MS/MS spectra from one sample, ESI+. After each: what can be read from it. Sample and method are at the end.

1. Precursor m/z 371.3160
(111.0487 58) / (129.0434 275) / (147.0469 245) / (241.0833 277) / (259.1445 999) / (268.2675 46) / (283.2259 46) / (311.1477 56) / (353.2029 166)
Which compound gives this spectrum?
The ion is C22H43O4+. This scan alone may not settle the call. Much of the strong signal is not assigned to this ion. RT 11.8 min.

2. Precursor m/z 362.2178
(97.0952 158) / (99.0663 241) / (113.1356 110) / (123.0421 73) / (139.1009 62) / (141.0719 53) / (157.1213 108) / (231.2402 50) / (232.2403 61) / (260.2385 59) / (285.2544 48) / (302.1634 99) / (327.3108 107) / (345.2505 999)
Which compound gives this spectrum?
The ion is C17H32NO7+. This scan alone may not settle the call. RT 11.7 min.

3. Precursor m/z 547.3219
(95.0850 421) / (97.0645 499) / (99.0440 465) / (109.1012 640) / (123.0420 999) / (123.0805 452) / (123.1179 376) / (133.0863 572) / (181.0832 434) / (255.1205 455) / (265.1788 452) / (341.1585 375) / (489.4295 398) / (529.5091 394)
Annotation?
By mass alone: 133.0863 C6H13O3+, 123.0805 C8H11O+, 109.1012 C8H13+, 99.0440 C5H7O2+, 95.0850 C7H11+. Possible markers: 133.0863 (polyethylene glycol unit). No formula scored well. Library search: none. RT 11.6 min.

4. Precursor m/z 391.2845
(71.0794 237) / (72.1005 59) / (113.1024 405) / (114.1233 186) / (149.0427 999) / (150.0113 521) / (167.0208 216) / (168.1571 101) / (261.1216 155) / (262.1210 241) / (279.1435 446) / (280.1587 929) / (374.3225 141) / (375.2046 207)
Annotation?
Tentative composition C24H39O4+. This scan alone may not settle the call. Much of the strong signal is not assigned to this ion. RT 11.6 min.

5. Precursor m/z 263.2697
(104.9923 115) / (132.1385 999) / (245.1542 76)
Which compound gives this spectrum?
Tentative composition C14H35N2O2+. RT 11.7 min.
Peak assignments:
- 132.1385 = C7H18NO+

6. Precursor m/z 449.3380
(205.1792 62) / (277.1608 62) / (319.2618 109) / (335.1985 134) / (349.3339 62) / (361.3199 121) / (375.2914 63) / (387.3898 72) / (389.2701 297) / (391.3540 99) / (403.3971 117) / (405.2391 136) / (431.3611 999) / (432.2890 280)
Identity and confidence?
Tentative composition C26H45N2O4+. This scan alone may not settle the call. RT 11.8 min.

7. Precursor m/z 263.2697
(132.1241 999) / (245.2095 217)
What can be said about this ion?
Tentative composition C14H35N2O2+. This scan alone may not settle the call. Much of the strong signal is not assigned to this ion. RT 11.7 min.

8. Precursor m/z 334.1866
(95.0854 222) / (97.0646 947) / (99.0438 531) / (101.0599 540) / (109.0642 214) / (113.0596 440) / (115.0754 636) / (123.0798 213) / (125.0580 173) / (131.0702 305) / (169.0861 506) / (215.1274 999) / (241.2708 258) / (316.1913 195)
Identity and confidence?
Tentative composition C15H28NO7+. The call may need more than this one scan. RT 11.7 min.
Peak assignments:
- 95.0854 = C7H11+
- 97.0646 = C6H9O+
- 99.0438 = C5H7O2+
- 101.0599 = C5H9O2+
- 109.0642 = C7H9O+
- 113.0596 = C6H9O2+
- 115.0754 = C6H11O2+
- 123.0798 = C8H11O+
- 131.0702 = C6H11O3+
- 169.0861 = C9H13O3+
- 215.1274 = C11H19O4+

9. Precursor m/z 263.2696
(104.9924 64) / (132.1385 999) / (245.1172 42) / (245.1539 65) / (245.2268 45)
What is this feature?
Tentative composition C14H35N2O2+. RT 11.5 min.
Peak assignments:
- 132.1385 = C7H18NO+

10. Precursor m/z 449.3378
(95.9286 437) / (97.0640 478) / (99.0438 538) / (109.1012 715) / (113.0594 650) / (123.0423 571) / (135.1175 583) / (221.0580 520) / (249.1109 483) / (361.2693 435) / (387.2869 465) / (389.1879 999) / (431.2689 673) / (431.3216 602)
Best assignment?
Tentative composition C26H45N2O4+. This scan alone may not settle the call. RT 11.6 min.

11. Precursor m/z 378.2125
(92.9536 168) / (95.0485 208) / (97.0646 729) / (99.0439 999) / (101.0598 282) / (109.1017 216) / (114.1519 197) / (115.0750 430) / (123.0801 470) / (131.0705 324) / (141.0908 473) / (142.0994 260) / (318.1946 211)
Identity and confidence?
Tentative composition C17H32NO8+. The call may need more than this one scan. RT 11.8 min.
Peak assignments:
- 95.0485 = C6H7O+
- 97.0646 = C6H9O+
- 99.0439 = C5H7O2+
- 101.0598 = C5H9O2+
- 109.1017 = C8H13+
- 115.0750 = C6H11O2+
- 123.0801 = C8H11O+
- 131.0705 = C6H11O3+
- 141.0908 = C8H13O2+

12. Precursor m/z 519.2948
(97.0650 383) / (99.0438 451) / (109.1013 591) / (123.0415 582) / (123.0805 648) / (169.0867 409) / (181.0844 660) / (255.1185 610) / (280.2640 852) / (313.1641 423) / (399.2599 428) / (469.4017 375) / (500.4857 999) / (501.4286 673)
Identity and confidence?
By mass alone: 169.0867 C9H13O3+, 123.0805 C8H11O+, 109.1013 C8H13+, 97.0650 C6H9O+. No formula scored well. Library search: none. RT 11.5 min.

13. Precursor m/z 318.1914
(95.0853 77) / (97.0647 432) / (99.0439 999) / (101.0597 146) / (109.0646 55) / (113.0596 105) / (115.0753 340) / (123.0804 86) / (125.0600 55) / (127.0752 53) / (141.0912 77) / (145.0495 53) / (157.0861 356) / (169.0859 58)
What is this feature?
C15H28NO6+; most likely C15H24O6 as [M+NH4]+. No structure assigned. RT 11.7 min.
Peak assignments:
- 95.0853 = C7H11+
- 97.0647 = C6H9O+
- 99.0439 = C5H7O2+
- 101.0597 = C5H9O2+
- 109.0646 = C7H9O+
- 113.0596 = C6H9O2+
- 115.0753 = C6H11O2+
- 123.0804 = C8H11O+
- 125.0600 = C7H9O2+
- 127.0752 = C7H11O2+
- 141.0912 = C8H13O2+
- 145.0495 = C6H9O4+
- 157.0861 = C8H13O3+
- 169.0859 = C9H13O3+
Chance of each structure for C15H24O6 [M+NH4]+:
- 11% CC=COC1C(C2COC(C)(C)O2)OC2OC(C)(C)OC21
- 89% not listed

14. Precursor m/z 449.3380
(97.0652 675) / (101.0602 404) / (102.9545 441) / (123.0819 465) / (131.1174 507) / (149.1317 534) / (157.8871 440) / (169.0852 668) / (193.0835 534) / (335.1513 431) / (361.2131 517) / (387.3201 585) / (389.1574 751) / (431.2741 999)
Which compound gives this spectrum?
Tentative composition C26H45N2O4+. This scan alone may not settle the call. RT 11.8 min.

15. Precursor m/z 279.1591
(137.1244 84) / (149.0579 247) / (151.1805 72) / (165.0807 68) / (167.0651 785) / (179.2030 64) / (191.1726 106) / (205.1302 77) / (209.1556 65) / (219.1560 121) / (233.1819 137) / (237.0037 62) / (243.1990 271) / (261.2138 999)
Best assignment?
The ion is C16H23O4+. This scan alone may not settle the call. Much of the strong signal is not assigned to this ion. RT 11.8 min.

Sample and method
Source: Homo sapiens
Instrument: LTQ Velos ETD
Material: blood plasma
Clinical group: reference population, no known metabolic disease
Method: LC-MS/MS lipidomics positive mode
Dataset: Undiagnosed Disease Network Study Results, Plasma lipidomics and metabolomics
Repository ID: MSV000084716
